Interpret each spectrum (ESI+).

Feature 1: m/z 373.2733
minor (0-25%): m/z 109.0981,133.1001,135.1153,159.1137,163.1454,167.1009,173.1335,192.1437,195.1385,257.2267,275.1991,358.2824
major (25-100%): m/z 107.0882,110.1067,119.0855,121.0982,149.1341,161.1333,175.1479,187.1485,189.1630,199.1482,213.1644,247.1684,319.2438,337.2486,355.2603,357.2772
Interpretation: Ion formula C24H37O3+; adduct and structure open. Retention time: 462 s.

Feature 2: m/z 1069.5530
minor (0-25%): m/z 127.0381 [C6H7O3+],139.1111 [C9H15O+],147.0652 [C6H11O4+],175.1470 [C13H19+],201.1639 [C15H21+],203.1773,205.1599,205.1936 [C15H25+],217.1931 [C16H25+],229.1972,245.2227,269.2357,323.1015,357.2810,365.3184 [C27H41+],407.3582,424.3642,425.3642,441.3733 [C30H49O2+],537.3897,567.4028,581.3833,599.4018
major (25-100%): m/z 141.0181 [C6H5O4+],145.0487 [C6H9O4+],163.0609,405.3517 [C30H45+],423.3605 [C30H47O+]
Interpretation: Tentatively Soyasaponin bg, CC1=C(O)C(=O)CC(OC2CC(C)(C)CC3C4=CCC5C6(C)CCC(OC7OC(C(=O)O)C(O)C(O)C7OC7OC(CO)C(O)C(O)C7OC7OC(C)C(O)C(O)C7O)C(C)(CO)C6CCC5(C)C4(C)CCC23C)O1 or a related isomer (C54H84O21, [M+H]+). Retention time: 467 s.
Structure candidates for C54H84O21 [M+H]+, most likely first: 68% Soyasaponin bg, CC1=C(O)C(=O)CC(OC2CC(C)(C)CC3C4=CCC5C6(C)CCC(OC7OC(C(=O)O)C(O)C(O)C7OC7OC(CO)C(O)C(O)C7OC7OC(C)C(O)C(O)C7O)C(C)(CO)C6CCC5(C)C4(C)CCC23C)O1 | 32% not listed

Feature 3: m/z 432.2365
minor (0-25%): m/z 76.0090,91.0529 [C7H7+],97.8571,105.0680,107.0845 [C8H11+],116.0670,120.0886,123.0804 [C8H11O+],129.0524,133.0646 [C9H9O+],136.0840,145.1010 [C11H13+],147.0651 [C6H11O4+],166.0901,175.0771,178.0565,217.1230,227.1746,237.1383,252.1216 [C13H18NO4+ loss of C11H16O2],306.3033,311.0282,319.2640,325.1870,337.2000 [C19H29O5+ loss of C5H5NO],371.3409
major (25-100%): m/z 119.0856 [C9H11+],135.0796 [C9H11O+]
Interpretation: Tentatively Dimethyldibenzylidene sorbitol, Cc1ccc(C2OC3COC(c4ccc(C)c(C)c4)OC3C(C(O)CO)O2)cc1C or a related isomer (C24H30O6, [M+NH4]+). This scan alone may not settle the call. Retention time: 482 s.
Structure candidates for C24H30O6 [M+NH4]+, most likely first: 8% Cc1ccc(C2OCC(C(O)C(O)C3COC(c4ccc(C)c(C)c4)O3)O2)cc1C | 8% Dimethyldibenzylidene sorbitol, Cc1ccc(C2OC3COC(c4ccc(C)c(C)c4)OC3C(C(O)CO)O2)cc1C | 6% Cc1cc(C)cc(C2OC3COC(c4cc(C)cc(C)c4)OC3C(C(O)CO)O2)c1 | 3% CCc1ccc(C2OC3COC(c4ccc(CC)cc4)OC3C(C(O)CO)O2)cc1 | 75% not listed

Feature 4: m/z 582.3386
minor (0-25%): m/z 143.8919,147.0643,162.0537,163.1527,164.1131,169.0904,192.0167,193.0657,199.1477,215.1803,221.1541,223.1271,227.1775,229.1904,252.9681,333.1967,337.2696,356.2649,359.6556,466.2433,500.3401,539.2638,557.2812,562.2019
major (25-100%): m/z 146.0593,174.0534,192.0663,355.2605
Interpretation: Formula: undetermined. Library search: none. Retention time: 516 s.

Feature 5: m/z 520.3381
minor (0-25%): m/z 97.0663,107.0854 [C8H11+],129.0749,135.1195,140.0694 [C7H10NO2+],159.1201,163.1080,220.2034,227.0519,237.1659,243.2068,257.1937,267.0701,275.1935,277.0498,281.1509,297.1570,303.1527,368.6722,407.3242,450.7389,459.3068,463.3982,477.2310,503.3444,504.2117,517.3470
major (25-100%): m/z 184.0721 [C5H15NO4P+]
Interpretation: A weak lead: LPC 18:2, C26H50NO7P, [M+H]+. Retention time: 521 s.

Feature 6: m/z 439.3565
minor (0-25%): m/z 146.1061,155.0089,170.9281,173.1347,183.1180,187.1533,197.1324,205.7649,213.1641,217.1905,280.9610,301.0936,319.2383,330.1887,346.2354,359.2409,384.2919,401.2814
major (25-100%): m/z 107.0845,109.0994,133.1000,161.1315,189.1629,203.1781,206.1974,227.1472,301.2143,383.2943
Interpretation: Ion formula C30H47O2+; adduct and structure open. Much of the strong signal is not assigned to this ion. Retention time: 524 s.

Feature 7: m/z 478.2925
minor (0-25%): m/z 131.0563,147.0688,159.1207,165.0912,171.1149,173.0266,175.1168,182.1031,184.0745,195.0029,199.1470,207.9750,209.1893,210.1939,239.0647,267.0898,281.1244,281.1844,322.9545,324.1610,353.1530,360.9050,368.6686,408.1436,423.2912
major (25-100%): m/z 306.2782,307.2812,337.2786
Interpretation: Ion formula probably C23H45NO7P+. Retention time: 527 s.

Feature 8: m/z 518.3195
minor (0-25%): m/z 104.1069 [C5H14NO+],131.0835,135.0826,140.0660,151.0412,175.1508,191.1035,207.1386,227.1507,229.1202,239.1137,243.0549,247.1752,263.1217,272.9525,305.1757,314.2830 [C22H36N+],359.2413,359.2865,458.4947,458.9204,460.2505,464.8224,481.3302
major (25-100%): m/z 146.9807 [C2H5NaO4P+],313.2727 [C19H37O3+],459.2460 [C21H41NaO7P+ loss of C3H9N],518.3132
Interpretation: A weak lead: LPC 16:0, C24H50NO7P, [M+Na]+. Retention time: 547 s.

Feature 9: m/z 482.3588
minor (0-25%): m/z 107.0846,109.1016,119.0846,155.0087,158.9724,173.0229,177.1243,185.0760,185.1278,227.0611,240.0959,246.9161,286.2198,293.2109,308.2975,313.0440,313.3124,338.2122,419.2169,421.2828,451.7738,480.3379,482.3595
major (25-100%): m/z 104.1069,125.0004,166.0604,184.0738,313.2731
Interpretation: Ion formula probably C24H53NO6P+. This scan alone may not settle the call. Retention time: 567 s.

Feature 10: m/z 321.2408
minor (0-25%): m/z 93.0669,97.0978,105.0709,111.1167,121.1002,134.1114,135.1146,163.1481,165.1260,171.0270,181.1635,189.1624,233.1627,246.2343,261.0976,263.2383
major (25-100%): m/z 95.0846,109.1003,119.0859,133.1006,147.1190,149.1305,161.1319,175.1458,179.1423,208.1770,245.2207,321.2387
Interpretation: Low-mass fragments fit 163.1481 C12H19+, 161.1319 C12H17+, 133.1006 C10H13+, 121.1002 C9H13+, 119.0859 C9H11+, 111.1167 C8H15+, 109.1003 C8H13+, 95.0846 C7H11+. Ranked ion formulas (unconfirmed): C20H33O3+ 0.31. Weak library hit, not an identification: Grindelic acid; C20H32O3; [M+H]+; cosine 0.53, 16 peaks. Retention time: 576 s.

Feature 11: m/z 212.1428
minor (0-25%): m/z 93.0722,105.0345,105.0661,115.0539 [C9H7+ loss of C6H11N],121.0834,123.0122,128.0631,129.9369,130.9631,131.9273,134.9857,135.1099,138.1284,140.1378,143.0898,144.0878,145.0103,150.9340,167.0472,167.0704,168.0713,170.0951 [C12H12N+ loss of C3H6],171.1076,178.0965,197.1242
major (25-100%): m/z 120.0802 [C8H10N+ loss of C7H8],169.0890,212.1429 [C15H18N+ (precursor)]
Interpretation: Likely formula C15H17N ([M+H]+, ion C15H18N+). Retention time: 600 s.
Structure candidates, most likely first: 7% pronethalol, CC(C)NCC(O)c1ccc2ccccc2c1 as [M+H-H2O]+ | 4% 4-(1-cyclohexa-2,4-dien-1-ylidenepropan-2-yl)aniline, CC(C=C1C=CC=CC1)c1ccc(N)cc1 as [M+H]+ | 89% not listed

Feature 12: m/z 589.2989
minor (0-25%): m/z 108.0762,117.0714,117.1446,124.0758 [C7H10NO+],179.0499,181.1058,189.1165,200.0062,285.1177 [C11H17N4O5+],299.2113 [C19H27N2O+],299.2993,300.1461 [C17H20N2O3+•],304.1760,313.2221 [C15H29N4O3+],341.2406 [C18H33N2O4+],343.1655 [C19H23N2O4+],384.0890,405.1891 [C23H25N4O3+ loss of C10H16O3],414.2337,464.2137 [C26H30N3O5+ loss of C7H11NO],465.2126 [C25H29N4O5+ loss of C8H12O],494.1352,515.2876,565.0244,587.2810
major (25-100%): m/z 180.1001 [C8H12N4O+•],299.1376 [C17H19N2O3+],303.1707 [C17H23N2O3+]
Interpretation: Likely formula C33H40N4O6 ([M+H]+, ion C33H41N4O6+). This scan alone may not settle the call. Retention time: 608 s.

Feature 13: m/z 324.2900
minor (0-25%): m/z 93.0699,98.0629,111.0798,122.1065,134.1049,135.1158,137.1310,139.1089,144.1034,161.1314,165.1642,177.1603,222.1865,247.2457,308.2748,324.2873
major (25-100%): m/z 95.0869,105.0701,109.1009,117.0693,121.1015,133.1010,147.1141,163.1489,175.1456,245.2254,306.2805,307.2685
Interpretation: Ion formula C20H38NO2+; adduct and structure open. This scan alone may not settle the call. Retention time: 614 s.

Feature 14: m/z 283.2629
minor (0-25%): m/z 97.0648 [C6H9O+ loss of C12H26O],101.0578,105.0703 [C8H9+ loss of C10H26O2],108.0901,109.0999 [C8H13+ loss of C10H22O2],111.0799 [C7H11O+ loss of C11H24O],111.1205,123.1158 [C9H15+ loss of C9H20O2],136.1194,139.1109 [C9H15O+ loss of C9H20O],153.1249,167.1436,191.1803,192.1783,205.1941 [C15H25+ loss of C3H10O2],209.1914,247.2426 [C18H31+ loss of 2 H2O],248.2441
major (25-100%): m/z 93.0696 [C7H9+ loss of C11H26O2],95.0853 [C7H11+ loss of C11H24O2],97.1005 [C7H13+ loss of C11H22O2],107.0853 [C8H11+ loss of C10H24O2],121.1003 [C9H13+ loss of C9H22O2],125.0935,135.1160 [C10H15+ loss of C8H20O2],149.1323 [C11H17+ loss of C7H18O2],163.1475,177.1633
Interpretation: Likely formula C18H34O2 ([M+H]+, ion C18H35O2+). Retention time: 615 s.

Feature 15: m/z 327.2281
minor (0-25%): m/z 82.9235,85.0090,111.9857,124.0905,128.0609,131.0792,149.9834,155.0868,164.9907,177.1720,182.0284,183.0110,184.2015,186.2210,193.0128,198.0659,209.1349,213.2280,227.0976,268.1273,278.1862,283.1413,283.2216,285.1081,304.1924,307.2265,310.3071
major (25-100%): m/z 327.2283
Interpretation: Ion formula probably C20H32NaO2+. This scan alone may not settle the call. Retention time: 629 s.

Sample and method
The study covers: Homo sapiens, Rattus norvegicus
MS platform: maXis
Preparation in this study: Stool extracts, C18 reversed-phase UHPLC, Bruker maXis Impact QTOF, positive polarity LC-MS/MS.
Material: stool
Method: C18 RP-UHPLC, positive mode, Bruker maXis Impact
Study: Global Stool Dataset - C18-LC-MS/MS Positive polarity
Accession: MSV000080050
